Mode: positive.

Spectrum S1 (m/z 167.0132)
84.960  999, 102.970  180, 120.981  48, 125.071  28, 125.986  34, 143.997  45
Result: Likely inorganic or metal-containing ion. RT = 2.9 min

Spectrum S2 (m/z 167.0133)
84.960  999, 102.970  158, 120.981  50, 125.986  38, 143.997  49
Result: Likely inorganic or metal-containing ion. RT = 3.9 min

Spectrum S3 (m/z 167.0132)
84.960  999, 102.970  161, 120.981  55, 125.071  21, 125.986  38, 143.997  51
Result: Likely inorganic or metal-containing ion. RT = 3.5 min

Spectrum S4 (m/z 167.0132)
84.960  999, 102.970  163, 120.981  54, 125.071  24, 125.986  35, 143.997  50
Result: Likely inorganic or metal-containing ion. RT = 0.7 min

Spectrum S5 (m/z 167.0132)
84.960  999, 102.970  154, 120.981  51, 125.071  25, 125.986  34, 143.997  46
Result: Likely inorganic or metal-containing ion. RT = 3.1 min

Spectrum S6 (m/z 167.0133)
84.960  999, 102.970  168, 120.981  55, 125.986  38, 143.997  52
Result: Likely inorganic or metal-containing ion. RT = 3.8 min

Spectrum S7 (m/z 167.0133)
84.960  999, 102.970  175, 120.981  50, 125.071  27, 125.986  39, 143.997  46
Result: Likely inorganic or metal-containing ion. RT = 3.2 min

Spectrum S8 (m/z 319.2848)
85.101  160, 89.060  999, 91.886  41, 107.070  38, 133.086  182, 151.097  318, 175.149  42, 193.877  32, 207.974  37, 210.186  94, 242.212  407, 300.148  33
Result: [M+H]+ of C18H38O4; probably Triethylene Glycol Monododecyl Ether, CCCCCCCCCCCCOCCOCCOCCO or a near isomer. Likely class: Organooxygen compounds. RT = 5.5 min.
Candidates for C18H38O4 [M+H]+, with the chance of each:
Triethylene Glycol Monododecyl Ether, CCCCCCCCCCCCOCCOCCOCCO, p=0.43
not listed, p=0.57
Peak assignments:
85.101: C6H13+
151.097: C6H15O4+
175.149: C13H19+

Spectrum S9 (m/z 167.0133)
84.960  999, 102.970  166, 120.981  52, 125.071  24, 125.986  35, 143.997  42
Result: Likely inorganic or metal-containing ion. RT = 2.9 min

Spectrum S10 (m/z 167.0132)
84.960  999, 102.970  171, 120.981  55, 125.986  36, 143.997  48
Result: Likely inorganic or metal-containing ion. RT = 3.7 min

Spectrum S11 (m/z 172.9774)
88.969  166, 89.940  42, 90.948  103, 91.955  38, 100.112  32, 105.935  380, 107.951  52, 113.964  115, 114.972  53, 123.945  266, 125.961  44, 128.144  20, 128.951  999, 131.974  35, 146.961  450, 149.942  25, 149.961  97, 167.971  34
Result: Likely inorganic or metal-containing ion. RT = 0.9 min

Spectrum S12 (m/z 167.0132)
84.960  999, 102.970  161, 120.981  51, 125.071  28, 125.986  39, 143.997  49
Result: Likely inorganic or metal-containing ion. RT = 2.6 min

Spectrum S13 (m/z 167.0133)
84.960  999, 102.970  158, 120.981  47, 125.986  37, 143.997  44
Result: Likely inorganic or metal-containing ion. RT = 4.0 min

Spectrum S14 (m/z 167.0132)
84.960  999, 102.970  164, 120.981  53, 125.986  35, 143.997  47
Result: Likely inorganic or metal-containing ion. RT = 3.6 min

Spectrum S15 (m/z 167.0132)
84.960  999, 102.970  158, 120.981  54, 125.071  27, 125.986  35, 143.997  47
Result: Likely inorganic or metal-containing ion. RT = 3.0 min

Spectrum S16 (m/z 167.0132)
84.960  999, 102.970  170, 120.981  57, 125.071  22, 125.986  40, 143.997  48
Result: Likely inorganic or metal-containing ion. RT = 3.3 min

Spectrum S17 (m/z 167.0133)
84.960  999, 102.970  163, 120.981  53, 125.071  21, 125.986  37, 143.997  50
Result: Likely inorganic or metal-containing ion. RT = 3.5 min

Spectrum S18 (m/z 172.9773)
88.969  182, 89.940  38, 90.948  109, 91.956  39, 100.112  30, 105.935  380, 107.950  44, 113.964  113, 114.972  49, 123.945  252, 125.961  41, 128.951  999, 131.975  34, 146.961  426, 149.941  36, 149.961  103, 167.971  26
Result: Likely inorganic or metal-containing ion. RT = 0.8 min

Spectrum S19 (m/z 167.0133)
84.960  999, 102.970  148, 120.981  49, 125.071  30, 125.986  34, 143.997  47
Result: Likely inorganic or metal-containing ion. RT = 2.7 min

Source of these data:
Acquired on: Q Exactive
Study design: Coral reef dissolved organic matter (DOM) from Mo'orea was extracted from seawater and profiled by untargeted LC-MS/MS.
Run type: blank
Method: Q Exactive LC-MS/MS, PPL extract
Study: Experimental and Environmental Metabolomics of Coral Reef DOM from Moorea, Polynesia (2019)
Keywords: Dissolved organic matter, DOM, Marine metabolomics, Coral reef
